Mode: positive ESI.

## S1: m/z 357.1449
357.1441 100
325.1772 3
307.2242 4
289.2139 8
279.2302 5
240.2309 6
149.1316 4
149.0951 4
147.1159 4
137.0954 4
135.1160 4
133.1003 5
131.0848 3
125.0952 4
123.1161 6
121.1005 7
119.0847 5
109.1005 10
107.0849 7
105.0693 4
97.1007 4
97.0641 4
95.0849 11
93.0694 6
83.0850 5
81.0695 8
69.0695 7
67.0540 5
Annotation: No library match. No confident formula. By mass alone: 149.1316 C11H17+, 149.0951 C10H13O+, 147.1159 C11H15+, 137.0954 C9H13O+, 135.1160 C10H15+, 133.1003 C10H13+, 131.0848 C10H11+, 125.0952 C8H13O+, 123.1161 C9H15+, 121.1005 C9H13+, 119.0847 C9H11+, 109.1005 C8H13+, 107.0849 C8H11+, 105.0693 C8H9+, 97.1007 C7H13+, 97.0641 C6H9O+, 95.0849 C7H11+, 93.0694 C7H9+, 83.0850 C6H11+, 81.0695 C6H9+, 69.0695 C5H9+, 67.0540 C5H7+. Eluted at 9.7 min.

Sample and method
Listed for the study as a whole: environmental samples, Synechococcus
Acquired on: Q Exactive Plus
Preparation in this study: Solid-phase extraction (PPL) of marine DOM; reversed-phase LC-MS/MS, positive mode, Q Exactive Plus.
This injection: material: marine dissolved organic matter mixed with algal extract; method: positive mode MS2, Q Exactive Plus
Dataset: DOM Inter-Laboratory-LCMS-2021-Lab030
